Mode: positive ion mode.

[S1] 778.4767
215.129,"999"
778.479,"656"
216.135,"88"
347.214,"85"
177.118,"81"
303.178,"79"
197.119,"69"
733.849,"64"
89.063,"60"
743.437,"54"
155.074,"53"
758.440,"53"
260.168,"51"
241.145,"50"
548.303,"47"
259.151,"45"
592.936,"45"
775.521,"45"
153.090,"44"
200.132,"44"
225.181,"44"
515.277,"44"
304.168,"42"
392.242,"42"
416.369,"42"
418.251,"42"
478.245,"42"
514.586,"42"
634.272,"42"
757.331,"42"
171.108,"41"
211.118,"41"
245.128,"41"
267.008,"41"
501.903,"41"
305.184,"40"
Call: Ion formula C35H72NO17+; adduct and structure open. A better scan would help confirm this. Retention time: 244 s.
Fragment ions: 778.479 C35H72NO17+ precursor; 743.437 C35H67O16+ (H2O + NH3 lost); 418.251 C31H32N+; 392.242 C22H34NO5+; 304.168 C21H22NO+; 303.178 C15H27O6+; 215.129 C14H17NO+•; 211.118 C8H19O6+; 153.090 C9H13O2+

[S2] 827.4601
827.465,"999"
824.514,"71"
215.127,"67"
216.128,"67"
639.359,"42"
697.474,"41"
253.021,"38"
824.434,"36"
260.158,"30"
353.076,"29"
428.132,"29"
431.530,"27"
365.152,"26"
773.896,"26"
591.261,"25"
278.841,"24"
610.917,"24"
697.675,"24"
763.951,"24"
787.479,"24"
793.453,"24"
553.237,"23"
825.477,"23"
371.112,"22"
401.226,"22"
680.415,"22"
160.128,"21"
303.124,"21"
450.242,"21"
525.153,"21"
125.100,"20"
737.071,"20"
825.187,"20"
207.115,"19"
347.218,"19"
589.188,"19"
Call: Ion formula probably C37H72NaO18+. This ion alone may not settle the call. Retention time: 245 s.

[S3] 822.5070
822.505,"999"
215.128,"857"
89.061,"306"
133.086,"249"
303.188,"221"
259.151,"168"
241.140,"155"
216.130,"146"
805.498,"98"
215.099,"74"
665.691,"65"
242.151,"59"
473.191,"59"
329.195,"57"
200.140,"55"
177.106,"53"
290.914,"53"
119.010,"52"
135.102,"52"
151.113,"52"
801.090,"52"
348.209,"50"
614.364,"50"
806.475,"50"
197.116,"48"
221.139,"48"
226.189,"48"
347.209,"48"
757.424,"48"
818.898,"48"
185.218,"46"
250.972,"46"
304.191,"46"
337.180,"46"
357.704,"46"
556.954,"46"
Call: Likely formula C37H72O18 ([M+NH4]+, ion C37H76NO18+). A better scan would help confirm this. Retention time: 244 s.
Fragment ions: 822.505 C37H76NO18+ precursor; 806.475 C36H72NO18+ (CH4 lost); 337.180 C22H25O3+; 329.195 C17H29O6+; 221.139 C10H21O5+; 215.128 C11H19O4+; 197.116 C11H17O3+; 135.102 C6H15O3+
Chance of each structure for C37H72O18 [M+NH4]+: O=C(O)CCCCCCCC(=O)OCCOCCOCCOCCOCCOCCOCCOCCOCCOCCOCCOCCOCCOCCO (in silico), p=0.16; none of these, p=0.84

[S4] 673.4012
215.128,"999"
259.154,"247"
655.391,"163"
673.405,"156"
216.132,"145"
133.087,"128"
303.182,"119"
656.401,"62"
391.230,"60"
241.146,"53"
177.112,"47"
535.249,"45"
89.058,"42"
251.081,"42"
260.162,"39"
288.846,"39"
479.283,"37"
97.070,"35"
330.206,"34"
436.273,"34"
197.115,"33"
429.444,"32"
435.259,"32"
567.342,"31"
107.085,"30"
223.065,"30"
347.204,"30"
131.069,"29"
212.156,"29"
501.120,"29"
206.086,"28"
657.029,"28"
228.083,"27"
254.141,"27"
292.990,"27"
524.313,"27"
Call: Ion formula probably C31H61O15+. A better scan would help confirm this. Retention time: 239 s.
Fragment ions: 673.405 C31H61O15+ precursor; 655.391 C31H59O14+ (H2O lost); 391.230 C19H35O8+; 259.154 C13H23O5+; 215.128 C11H19O4+

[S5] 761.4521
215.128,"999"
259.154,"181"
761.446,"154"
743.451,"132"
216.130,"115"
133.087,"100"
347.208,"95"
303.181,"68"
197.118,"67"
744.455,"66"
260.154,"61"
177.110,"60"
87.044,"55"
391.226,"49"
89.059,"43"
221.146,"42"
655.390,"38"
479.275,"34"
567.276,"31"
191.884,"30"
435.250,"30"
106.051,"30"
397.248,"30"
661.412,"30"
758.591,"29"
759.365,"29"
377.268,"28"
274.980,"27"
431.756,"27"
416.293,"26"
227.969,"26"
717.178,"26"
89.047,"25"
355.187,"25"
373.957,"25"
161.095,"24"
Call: Ion formula probably C35H69O17+. Retention time: 242 s.
Fragment ions: 761.446 C35H69O17+ precursor; 391.226 C26H31O3+; 347.208 C17H31O7+; 303.181 C15H27O6+; 259.154 C13H23O5+; 215.128 C11H19O4+; 197.118 C11H17O3+; 89.059 C4H9O2+; 87.044 C4H7O2+

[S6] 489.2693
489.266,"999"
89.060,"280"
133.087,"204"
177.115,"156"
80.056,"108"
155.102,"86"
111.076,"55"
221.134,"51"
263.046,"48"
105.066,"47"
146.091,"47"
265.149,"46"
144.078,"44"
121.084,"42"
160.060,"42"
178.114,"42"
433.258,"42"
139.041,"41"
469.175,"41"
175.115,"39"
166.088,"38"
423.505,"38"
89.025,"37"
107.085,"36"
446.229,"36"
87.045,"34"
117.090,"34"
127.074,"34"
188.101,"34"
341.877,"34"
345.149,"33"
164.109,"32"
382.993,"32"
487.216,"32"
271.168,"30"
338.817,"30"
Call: By mass alone: 146.091 C5H12N3O2+, 107.085 C8H11+, 89.060 C4H9O2+. Possible markers: 89.060 (polyethylene glycol unit). Retention time: 241 s.

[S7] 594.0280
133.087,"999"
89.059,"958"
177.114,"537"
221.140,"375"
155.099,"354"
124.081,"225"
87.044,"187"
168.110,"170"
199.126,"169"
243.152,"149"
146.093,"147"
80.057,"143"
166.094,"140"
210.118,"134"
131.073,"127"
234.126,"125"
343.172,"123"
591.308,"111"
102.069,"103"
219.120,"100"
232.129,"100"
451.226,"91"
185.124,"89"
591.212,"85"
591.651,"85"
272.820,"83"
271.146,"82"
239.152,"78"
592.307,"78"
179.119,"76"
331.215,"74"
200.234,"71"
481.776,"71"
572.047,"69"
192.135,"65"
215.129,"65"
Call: By mass alone: 89.059 C4H9O2+, 87.044 C4H7O2+. Possible markers: 89.059 (polyethylene glycol unit). Retention time: 237 s.

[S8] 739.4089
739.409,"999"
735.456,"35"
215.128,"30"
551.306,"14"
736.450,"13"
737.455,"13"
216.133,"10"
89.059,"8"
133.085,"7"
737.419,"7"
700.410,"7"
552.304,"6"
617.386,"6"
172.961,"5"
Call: Ion formula C33H64NaO16+; adduct and structure open. This ion alone may not settle the call. Retention time: 240 s.

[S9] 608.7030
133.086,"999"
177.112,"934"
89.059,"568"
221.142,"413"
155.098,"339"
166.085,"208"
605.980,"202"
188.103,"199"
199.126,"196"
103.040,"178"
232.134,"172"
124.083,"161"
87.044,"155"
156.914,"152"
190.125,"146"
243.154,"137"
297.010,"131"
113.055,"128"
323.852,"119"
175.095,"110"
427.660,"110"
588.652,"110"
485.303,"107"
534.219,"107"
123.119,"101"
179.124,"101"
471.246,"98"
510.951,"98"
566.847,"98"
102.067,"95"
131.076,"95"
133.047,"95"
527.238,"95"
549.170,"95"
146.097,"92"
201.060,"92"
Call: By mass alone: 89.059 C4H9O2+, 87.044 C4H7O2+. Possible markers: 89.059 (polyethylene glycol unit). Retention time: 239 s.

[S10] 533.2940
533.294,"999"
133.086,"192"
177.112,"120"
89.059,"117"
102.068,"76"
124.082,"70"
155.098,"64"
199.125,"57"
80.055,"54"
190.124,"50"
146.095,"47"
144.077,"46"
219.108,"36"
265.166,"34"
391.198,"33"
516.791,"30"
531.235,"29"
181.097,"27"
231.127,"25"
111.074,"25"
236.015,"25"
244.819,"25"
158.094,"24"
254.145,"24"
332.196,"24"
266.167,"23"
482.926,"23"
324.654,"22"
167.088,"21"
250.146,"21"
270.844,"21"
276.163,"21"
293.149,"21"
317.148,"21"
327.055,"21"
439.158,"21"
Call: Ion formula probably C26H45O11+. A better scan would help confirm this. Retention time: 244 s.

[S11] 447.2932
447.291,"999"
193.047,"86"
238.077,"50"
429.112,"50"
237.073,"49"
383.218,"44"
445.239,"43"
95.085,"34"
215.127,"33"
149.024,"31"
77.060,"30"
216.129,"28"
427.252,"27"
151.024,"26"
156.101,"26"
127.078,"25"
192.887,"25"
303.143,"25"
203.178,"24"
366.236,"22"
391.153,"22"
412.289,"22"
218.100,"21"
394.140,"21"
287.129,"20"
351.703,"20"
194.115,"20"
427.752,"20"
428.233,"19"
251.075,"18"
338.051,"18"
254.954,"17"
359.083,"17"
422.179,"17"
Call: Ion formula probably C21H44NaO8+. This ion alone may not settle the call. Retention time: 245 s.

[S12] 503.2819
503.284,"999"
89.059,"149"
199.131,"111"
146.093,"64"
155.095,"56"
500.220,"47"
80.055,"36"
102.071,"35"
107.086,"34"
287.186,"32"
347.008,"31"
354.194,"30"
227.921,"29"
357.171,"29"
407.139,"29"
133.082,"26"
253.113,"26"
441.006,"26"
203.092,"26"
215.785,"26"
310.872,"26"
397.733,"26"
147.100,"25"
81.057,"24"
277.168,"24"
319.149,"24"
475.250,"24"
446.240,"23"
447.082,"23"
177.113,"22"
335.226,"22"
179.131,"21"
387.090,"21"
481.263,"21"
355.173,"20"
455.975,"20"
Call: Ion formula probably C23H44NaO10+. This ion alone may not settle the call. Retention time: 244 s.

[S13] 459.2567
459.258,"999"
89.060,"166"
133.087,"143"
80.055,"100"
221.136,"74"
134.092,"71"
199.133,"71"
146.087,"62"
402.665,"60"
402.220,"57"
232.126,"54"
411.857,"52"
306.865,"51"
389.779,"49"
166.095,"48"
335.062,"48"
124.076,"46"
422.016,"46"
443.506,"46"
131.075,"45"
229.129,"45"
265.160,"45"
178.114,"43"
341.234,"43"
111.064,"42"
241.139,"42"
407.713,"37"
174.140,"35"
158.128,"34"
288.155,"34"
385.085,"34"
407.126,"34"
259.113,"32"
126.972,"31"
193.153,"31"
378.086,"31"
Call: By mass alone: 158.128 C7H16N3O+, 124.076 C7H10NO+, 89.060 C4H9O2+. Possible markers: 89.060 (polyethylene glycol unit). Retention time: 239 s.

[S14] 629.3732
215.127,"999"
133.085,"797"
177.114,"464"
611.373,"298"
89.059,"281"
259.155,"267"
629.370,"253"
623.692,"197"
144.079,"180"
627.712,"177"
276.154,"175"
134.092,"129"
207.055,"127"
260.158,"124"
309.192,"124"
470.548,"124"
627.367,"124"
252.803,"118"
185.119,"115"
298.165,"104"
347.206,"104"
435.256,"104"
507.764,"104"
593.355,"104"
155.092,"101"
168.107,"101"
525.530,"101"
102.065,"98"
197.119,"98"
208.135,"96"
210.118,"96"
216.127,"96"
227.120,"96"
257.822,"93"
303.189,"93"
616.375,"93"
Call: Ion formula probably C29H57O14+. A better scan would help confirm this. Retention time: 238 s.

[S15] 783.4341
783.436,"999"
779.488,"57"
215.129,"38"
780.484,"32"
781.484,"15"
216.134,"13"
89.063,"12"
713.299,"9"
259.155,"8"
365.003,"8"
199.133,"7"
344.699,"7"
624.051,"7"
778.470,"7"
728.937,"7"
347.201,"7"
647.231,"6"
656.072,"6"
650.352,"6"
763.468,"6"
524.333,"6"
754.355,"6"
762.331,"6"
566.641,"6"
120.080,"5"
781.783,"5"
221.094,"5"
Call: Ion formula probably C35H68NaO17+. This ion alone may not settle the call. Retention time: 243 s.

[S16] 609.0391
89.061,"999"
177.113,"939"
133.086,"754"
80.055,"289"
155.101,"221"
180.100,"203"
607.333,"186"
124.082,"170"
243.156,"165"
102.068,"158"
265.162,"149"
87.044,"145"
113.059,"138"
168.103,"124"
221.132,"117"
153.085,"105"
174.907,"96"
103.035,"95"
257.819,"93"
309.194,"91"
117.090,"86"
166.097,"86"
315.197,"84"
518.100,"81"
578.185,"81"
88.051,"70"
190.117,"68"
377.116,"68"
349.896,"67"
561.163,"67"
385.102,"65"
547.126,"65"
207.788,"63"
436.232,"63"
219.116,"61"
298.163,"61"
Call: By mass alone: 87.044 C4H7O2+. Retention time: 238 s.

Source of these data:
Species: Homo sapiens
MS platform: maXis
Study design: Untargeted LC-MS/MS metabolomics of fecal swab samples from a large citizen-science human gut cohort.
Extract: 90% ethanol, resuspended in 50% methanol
Material: feces
Clinical group: unhealthy (not otherwise specified)
Project: AmericanGut3K dataset
Keywords: Fecal
Accession: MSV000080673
